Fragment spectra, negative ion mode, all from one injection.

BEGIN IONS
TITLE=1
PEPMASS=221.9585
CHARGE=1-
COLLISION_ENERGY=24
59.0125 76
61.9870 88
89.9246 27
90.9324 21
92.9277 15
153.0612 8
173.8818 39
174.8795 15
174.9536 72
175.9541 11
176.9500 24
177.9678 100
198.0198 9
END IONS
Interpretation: Likely inorganic or metal-containing ion. tR 12.2 min.

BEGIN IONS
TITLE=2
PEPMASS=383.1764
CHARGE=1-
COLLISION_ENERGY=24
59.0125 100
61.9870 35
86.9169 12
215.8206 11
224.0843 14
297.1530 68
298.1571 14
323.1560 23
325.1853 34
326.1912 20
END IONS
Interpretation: Losses from the precursor: C2H4O2 to 323.1560. Formula candidates: C17H27N4O4S- (score 0.19, explains 79%). tR 12.1 min.

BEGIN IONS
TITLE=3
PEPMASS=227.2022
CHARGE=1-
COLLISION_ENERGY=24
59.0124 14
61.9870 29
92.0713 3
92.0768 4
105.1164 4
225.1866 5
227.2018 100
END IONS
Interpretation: Ion formula probably C14H27O2-. May be an in-source fragment. tR 12.3 min.

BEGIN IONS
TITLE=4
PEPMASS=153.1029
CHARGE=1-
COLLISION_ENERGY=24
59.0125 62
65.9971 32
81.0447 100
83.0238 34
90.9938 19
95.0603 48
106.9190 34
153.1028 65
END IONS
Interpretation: Not annotated. tR 12.2 min.

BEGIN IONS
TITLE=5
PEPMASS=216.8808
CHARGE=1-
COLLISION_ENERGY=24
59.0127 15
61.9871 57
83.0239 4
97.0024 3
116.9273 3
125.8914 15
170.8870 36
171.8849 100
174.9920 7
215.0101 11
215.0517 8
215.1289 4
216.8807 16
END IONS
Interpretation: Likely inorganic or metal-containing ion. tR 12.2 min.

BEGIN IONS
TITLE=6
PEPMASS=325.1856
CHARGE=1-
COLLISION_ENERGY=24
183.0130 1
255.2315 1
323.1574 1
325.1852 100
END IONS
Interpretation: Ion C18H29O3S-, likely [M-H]- of C18H30O3S; structure open. This scan alone may not settle the call. tR 12.2 min.
Annotated peaks: 183.0130 C8H7O3S-; 325.1852 C18H29O3S- precursor
Possible structures for C18H30O3S [M-H]- (probability): Dodecylbenzenesulfonic acid, CCCCCCCCCCCCc1ccc(S(=O)(=O)O)cc1 21%; 4-dodecan-3-ylbenzenesulfonic acid, CCCCCCCCCC(CC)c1ccc(S(=O)(=O)O)cc1 11%; 2-dodecylbenzenesulfonic acid, CCCCCCCCCCCCc1ccccc1S(=O)(=O)O 9%; 3-dodecylbenzenesulfonic acid, CCCCCCCCCCCCc1cccc(S(=O)(=O)O)c1 8%; 4-dodecan-2-ylbenzenesulfonic acid, CCCCCCCCCCC(C)c1ccc(S(=O)(=O)O)cc1 6%; none of these 45%

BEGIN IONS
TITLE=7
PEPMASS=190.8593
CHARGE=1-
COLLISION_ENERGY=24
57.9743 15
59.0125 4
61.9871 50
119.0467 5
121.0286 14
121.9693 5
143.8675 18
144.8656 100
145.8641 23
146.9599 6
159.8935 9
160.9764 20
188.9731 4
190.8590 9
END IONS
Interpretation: Likely inorganic or metal-containing ion. tR 12.3 min.

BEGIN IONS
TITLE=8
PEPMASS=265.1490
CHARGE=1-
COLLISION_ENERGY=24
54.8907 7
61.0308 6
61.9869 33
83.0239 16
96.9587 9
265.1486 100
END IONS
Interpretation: No confident match or formula. tR 12.2 min.

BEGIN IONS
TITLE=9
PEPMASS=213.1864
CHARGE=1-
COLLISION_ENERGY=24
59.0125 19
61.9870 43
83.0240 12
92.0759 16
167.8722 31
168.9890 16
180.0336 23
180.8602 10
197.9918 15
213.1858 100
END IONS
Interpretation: No annotation. The spectrum may be mixed. tR 12.2 min.

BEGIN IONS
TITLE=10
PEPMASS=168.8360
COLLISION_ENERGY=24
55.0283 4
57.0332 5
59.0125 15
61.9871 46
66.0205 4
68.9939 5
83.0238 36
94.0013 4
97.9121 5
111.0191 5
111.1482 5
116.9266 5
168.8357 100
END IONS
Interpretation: Not annotated. The spectrum may be mixed. tR 12.2 min.

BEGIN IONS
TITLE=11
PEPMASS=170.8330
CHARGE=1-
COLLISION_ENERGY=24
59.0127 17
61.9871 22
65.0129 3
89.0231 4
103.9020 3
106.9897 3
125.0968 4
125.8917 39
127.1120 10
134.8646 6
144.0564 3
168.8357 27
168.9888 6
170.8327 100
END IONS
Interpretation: Unassigned. tR 12.1 min.

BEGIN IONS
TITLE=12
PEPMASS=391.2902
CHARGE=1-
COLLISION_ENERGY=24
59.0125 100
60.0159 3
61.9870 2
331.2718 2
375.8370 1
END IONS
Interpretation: Formula candidates: C21H43O4S- (score 0.12, explains 65%). tR 12.1 min.

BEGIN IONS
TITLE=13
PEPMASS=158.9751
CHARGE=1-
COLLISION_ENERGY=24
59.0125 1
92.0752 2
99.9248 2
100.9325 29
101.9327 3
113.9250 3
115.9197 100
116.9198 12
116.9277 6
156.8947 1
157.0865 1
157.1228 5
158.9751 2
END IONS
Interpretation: Likely inorganic or metal-containing ion. tR 12.2 min.

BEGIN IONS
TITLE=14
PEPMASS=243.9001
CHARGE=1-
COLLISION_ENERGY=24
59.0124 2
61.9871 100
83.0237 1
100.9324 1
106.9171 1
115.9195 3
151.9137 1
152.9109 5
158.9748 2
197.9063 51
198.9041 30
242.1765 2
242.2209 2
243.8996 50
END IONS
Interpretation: Likely inorganic or metal-containing ion. This scan alone may not settle the call. tR 12.1 min.

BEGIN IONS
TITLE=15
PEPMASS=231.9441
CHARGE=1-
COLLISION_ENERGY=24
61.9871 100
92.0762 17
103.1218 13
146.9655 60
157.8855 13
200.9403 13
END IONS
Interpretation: Likely inorganic or metal-containing ion. tR 12.2 min.

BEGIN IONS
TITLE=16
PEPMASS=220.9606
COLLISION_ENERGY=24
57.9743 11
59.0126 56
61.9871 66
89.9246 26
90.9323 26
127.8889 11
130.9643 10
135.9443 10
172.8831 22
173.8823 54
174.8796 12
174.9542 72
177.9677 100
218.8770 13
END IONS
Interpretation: Likely inorganic or metal-containing ion. tR 12.3 min.

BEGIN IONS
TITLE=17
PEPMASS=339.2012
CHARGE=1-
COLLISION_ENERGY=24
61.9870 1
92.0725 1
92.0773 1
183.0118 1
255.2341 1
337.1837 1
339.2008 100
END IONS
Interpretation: Ion formula probably C19H31O3S-. tR 12.2 min.

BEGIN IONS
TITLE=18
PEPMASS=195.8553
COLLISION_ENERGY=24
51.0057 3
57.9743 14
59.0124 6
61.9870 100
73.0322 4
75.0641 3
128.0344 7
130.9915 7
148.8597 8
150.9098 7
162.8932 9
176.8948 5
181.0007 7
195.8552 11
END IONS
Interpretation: Likely inorganic or metal-containing ion. tR 12.2 min.

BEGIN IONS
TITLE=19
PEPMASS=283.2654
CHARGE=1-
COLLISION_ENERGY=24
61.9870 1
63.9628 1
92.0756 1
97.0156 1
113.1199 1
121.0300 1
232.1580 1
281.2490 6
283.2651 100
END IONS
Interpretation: Ion formula C18H35O2-; adduct and structure open. tR 12.2 min.

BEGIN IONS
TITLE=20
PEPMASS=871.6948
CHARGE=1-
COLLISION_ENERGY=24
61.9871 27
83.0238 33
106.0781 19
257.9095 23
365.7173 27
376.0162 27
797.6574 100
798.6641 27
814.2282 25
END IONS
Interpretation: Ion formula probably C49H96N2O8P-. tR 12.1 min.
Annotated peaks: 83.0238 C3H3N2O-

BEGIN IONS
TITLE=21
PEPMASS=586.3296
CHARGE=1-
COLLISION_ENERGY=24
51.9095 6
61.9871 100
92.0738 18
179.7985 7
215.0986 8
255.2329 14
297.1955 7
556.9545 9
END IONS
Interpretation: Formula candidates: C33H49NO6P- (score 0.23, explains 61%). tR 12.2 min.

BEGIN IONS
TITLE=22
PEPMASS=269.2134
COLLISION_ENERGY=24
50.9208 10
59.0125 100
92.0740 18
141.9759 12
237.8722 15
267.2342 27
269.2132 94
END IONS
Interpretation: Formula candidates: C16H29O3- (score 0.26, explains 34%). The spectrum may be mixed. tR 12.3 min.

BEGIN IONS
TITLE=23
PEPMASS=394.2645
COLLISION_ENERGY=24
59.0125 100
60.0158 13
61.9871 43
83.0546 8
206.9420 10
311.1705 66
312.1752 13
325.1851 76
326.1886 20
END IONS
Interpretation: Formula candidates: C19H40NO5S- (score 0.11, explains 39%). tR 12.3 min.

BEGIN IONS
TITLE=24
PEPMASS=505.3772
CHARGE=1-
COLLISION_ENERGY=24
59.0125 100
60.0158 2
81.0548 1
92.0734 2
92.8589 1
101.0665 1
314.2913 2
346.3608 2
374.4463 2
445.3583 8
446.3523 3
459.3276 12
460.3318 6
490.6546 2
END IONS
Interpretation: Formula candidates: C28H49N4O4- (score 0.09, explains 72%). tR 12.2 min.

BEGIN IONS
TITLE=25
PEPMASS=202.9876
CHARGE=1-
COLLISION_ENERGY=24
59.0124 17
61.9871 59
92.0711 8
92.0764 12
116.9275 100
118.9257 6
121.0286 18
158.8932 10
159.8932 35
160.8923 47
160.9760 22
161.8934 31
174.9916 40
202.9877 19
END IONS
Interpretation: Losses from the precursor: C2H2O to 160.9760. tR 12.1 min.

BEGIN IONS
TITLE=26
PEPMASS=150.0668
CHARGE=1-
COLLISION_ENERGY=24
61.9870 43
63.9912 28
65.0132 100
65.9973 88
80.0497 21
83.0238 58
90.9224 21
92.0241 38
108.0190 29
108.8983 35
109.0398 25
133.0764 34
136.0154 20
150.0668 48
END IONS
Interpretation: Losses from the precursor: C3H6 to 108.0190. Formula candidates: C7H8N3O- (score 0.55, explains 44%). Under C7H8N3O-: fragments: 109.0398 C5H5N2O-, 83.0238 C3H3N2O-, 80.0497 C5H6N-, 65.9973 C3NO-, 65.0132 C3HN2-. tR 12.3 min.

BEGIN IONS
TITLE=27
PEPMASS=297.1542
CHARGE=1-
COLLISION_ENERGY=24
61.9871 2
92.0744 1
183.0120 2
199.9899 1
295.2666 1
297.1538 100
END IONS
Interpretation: Ion formula C16H25O3S-; adduct and structure open. This scan alone may not settle the call. tR 12.3 min.

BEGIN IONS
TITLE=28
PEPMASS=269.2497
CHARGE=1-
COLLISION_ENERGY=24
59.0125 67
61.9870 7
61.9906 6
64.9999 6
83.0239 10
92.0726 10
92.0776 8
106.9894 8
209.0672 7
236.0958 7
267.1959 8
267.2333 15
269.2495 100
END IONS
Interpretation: Ion formula C17H33O2-; adduct and structure open. The spectrum may be mixed. tR 12.0 min.

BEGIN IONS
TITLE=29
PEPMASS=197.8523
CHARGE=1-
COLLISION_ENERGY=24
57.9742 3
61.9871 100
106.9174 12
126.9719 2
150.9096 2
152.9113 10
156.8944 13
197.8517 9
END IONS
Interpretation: Likely inorganic or metal-containing ion. tR 12.2 min.

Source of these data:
Source: Homo sapiens
Instrument: Thermo Q Exactive Orbitrap
Study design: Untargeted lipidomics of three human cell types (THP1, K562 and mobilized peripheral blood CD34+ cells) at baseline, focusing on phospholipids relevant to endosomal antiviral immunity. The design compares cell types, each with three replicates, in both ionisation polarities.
Genotype: IFITM3 overexpression
Material: cultured cells
Strain: K562
This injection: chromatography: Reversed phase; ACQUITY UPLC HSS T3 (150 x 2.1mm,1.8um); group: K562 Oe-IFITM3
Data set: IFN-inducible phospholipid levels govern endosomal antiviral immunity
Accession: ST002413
